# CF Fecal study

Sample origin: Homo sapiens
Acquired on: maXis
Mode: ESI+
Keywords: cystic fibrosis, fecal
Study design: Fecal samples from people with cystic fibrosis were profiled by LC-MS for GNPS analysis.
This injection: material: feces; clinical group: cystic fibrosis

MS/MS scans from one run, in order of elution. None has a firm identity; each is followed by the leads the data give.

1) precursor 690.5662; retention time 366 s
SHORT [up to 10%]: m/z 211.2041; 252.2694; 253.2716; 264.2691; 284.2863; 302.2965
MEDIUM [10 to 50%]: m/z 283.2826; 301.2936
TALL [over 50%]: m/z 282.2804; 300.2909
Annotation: Tentative formulas, best first: C42H76NO6+, score 0.68. If C42H76NO6+: main product ions: 300.2909 C18H38NO2+, 282.2804 C18H36NO+, 252.2694 C17H34N+. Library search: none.

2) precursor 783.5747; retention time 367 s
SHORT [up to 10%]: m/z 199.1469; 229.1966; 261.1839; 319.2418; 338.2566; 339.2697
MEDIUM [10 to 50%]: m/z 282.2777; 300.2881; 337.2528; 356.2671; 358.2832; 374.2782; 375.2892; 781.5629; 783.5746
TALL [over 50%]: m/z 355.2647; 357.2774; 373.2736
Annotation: [M+H]+ of C48H78O8; a weak lead is CC(CCC(=O)O)C1CCC2C3C(O)CC4CC(OC(=O)CCC(C)C5CCC6C7C(O)CC8CC(O)CCC8(C)C7CC(O)C56C)CCC4(C)C3CCC12C or something close to it. (p = 0.51).
Chance of each structure for C48H78O8 [M+H]+: CC(CCC(=O)O)C1CCC2C3C(O)CC4CC(OC(=O)CCC(C)C5CCC6C7C(O)CC8CC(O)CCC8(C)C7CC(O)C56C)CCC4(C)C3CCC12C (0.21) | CC(CCC(=O)OC1CCC2(C)C(C1)CC(O)C1C2CC(O)C2(C)C(C(C)CCC(=O)O)CCC12)C1CCC2C3CCC4CC(O)CCC4(C)C3CC(O)C12C (0.10) | CC(CCC(=O)OC1CCC2(C)C(C1)CC(O)C1C2CC(O)C2(C)C(C(C)CCC(=O)O)CCC12)C1CCC2C3C(O)CC4CC(O)CCC4(C)C3CCC12C (0.07) | something else (0.62)
Annotated peaks: 783.5746 C48H79O8+ precursor | 375.2892 C24H39O3+ | 373.2736 C24H37O3+ | 357.2774 C24H37O2+ | 355.2647 C24H35O2+ | 339.2697 C24H35O+ | 337.2528 C24H33O+ | 319.2418 C24H31+ | 261.1839 C17H25O2+ | 199.1469 C15H19+

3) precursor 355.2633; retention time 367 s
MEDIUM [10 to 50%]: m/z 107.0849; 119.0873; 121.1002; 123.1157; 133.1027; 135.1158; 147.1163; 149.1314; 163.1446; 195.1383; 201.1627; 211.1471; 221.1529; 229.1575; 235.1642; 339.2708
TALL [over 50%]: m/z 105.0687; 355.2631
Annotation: The ion is C24H35O2+. (p = 0.99).
Annotated peaks: 355.2631 C24H35O2+ precursor | 229.1575 C16H21O+ | 221.1529 C14H21O2+ | 211.1471 C16H19+ | 201.1627 C15H21+ | 195.1383 C12H19O2+ | 149.1314 C11H17+ | 147.1163 C11H15+ | 135.1158 C10H15+ | 123.1157 C9H15+ | 121.1002 C9H13+ | 107.0849 C8H11+

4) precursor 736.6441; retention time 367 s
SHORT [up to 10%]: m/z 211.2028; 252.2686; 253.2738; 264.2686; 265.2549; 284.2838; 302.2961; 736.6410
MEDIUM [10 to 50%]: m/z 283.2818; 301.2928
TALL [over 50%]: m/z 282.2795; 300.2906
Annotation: Tentative formulas, best first: C45H86NO6+, score 0.68. Top candidate: [M+NH4]+ of C45H82O6. If C45H86NO6+: peaks explained: 300.2906 C18H38NO2+, 282.2795 C18H36NO+, 264.2686 C18H34N+, 252.2686 C17H34N+. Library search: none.

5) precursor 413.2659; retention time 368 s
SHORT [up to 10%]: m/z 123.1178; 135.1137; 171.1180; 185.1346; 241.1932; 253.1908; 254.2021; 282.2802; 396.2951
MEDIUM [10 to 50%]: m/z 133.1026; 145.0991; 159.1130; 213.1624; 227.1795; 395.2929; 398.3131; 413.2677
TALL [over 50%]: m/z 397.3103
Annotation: Ion formula probably C24H38NaO4+. A better scan would help confirm this. Much of the strong signal is not assigned to this ion.

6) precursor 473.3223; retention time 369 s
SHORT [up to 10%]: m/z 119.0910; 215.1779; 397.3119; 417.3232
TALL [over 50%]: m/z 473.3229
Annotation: Ion formula probably C27H46NaO5+. A better scan would help confirm this.

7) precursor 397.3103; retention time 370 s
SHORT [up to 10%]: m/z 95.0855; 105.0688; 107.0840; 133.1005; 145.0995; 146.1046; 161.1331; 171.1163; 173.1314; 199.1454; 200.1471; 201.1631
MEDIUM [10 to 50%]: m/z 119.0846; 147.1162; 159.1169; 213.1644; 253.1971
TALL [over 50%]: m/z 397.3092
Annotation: The ion is C27H41O2+.

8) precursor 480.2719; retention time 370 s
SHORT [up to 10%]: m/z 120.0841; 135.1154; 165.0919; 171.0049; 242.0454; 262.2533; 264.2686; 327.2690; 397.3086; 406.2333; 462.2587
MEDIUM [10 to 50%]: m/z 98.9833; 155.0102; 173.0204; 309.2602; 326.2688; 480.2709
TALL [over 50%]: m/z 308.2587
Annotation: Ion formula probably C22H43NO8P+. Likely class: Glycerophospholipids. (p = 0.68).
Annotated peaks: 480.2709 C22H43NO8P+ precursor | 462.2587 C22H41NO7P+ (loss of H2O) | 326.2688 C19H36NO3+ | 308.2587 C19H34NO2+ | 264.2686 C18H34N+ | 262.2533 C18H32N+ | 173.0204 C3H10O6P+ | 171.0049 C3H8O6P+ | 165.0919 C10H13O2+ | 155.0102 C3H8O5P+ | 98.9833 H4O4P+

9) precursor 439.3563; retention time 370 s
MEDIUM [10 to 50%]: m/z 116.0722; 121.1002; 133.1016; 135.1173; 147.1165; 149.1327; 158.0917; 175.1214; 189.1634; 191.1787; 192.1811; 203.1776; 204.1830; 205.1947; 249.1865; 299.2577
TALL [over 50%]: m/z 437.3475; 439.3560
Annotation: The ion is C30H47O2+. A better scan would help confirm this.

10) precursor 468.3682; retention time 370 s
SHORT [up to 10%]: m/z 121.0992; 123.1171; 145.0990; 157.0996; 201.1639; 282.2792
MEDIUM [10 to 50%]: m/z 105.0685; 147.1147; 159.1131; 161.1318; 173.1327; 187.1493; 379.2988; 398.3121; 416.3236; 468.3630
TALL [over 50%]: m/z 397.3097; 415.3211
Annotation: Ion formula probably C27H50NO5+. This ion alone may not settle the call. (p = 0.73).
Annotated peaks: 468.3630 C27H50NO5+ precursor | 415.3211 C27H43O3+ (loss of 2 H2O + NH3) | 397.3097 C27H41O2+ (loss of H9NO3) | 379.2988 C27H39O+ (loss of H11NO4) | 282.2792 C18H36NO+ | 201.1639 C15H21+ | 173.1327 C13H17+ | 161.1318 C12H17+ | 123.1171 C9H15+

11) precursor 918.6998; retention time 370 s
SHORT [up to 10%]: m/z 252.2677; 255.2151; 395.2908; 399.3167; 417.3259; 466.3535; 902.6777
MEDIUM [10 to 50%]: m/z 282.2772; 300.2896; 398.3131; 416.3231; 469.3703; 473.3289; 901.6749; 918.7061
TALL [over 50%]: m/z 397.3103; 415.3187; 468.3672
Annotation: Tentatively trihydroxycholestanoic acid, CC(CCCC(C)C1CCC2C3C(O)CC4CC(O)CCC4(C)C3CC(O)C12C)C(=O)O (C27H46O5, [2M+NH4]+). This ion alone may not settle the call. (p = 0.51).
Annotated peaks: 918.7061 C54H96NO10+ precursor | 901.6749 C54H93O10+ (loss of NH3) | 473.3289 C32H43NO2+• | 468.3672 C27H50NO5+ | 466.3535 C27H48NO5+ | 415.3187 C27H43O3+ | 397.3103 C27H41O2+ | 300.2896 C18H38NO2+ | 282.2772 C18H36NO+ | 252.2677 C17H34N+

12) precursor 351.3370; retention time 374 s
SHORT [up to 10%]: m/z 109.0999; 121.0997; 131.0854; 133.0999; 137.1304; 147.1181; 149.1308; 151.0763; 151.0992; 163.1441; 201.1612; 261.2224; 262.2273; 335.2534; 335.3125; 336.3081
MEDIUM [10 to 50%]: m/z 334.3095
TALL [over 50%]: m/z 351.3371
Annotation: A weak lead: FA 18:2 amide of putrescine, C22H42N2O, [M+H]+.

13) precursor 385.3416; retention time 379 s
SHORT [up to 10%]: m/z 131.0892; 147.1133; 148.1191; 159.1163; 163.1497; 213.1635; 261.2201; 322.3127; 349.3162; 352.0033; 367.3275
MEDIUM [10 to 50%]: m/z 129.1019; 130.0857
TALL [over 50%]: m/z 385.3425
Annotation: [M+H]+ of C22H44N2O3; a weak lead is Lys-C16:0, CCCCCCCCCCCCCCCC(=O)NC(CCCCN)C(=O)O or something close to it. A better scan would help confirm this. (p = 0.57).
Chance of each structure for C22H44N2O3 [M+H]+: 2-amino-6-(hexadecanoylamino)hexanoic acid, CCCCCCCCCCCCCCCC(=O)NCCCCC(N)C(=O)O (0.27) | Lys-C16:0, CCCCCCCCCCCCCCCC(=O)NC(CCCCN)C(=O)O (0.18) | something else (0.55)
Annotated peaks: 385.3425 C22H45N2O3+ precursor | 159.1163 C12H15+ | 147.1133 C6H15N2O2+ | 130.0857 C6H12NO2+ | 129.1019 C6H13N2O+

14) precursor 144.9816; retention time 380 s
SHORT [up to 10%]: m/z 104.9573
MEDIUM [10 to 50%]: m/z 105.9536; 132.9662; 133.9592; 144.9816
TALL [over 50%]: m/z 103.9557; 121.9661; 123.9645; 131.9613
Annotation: Likely inorganic or metal-containing ion. (p = 0.80)

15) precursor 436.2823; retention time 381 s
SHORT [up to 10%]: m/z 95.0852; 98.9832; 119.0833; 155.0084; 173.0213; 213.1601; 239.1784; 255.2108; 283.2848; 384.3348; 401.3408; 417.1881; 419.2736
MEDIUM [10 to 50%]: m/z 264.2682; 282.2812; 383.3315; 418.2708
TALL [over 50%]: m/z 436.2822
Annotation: Ion formula probably C21H43NO6P+.
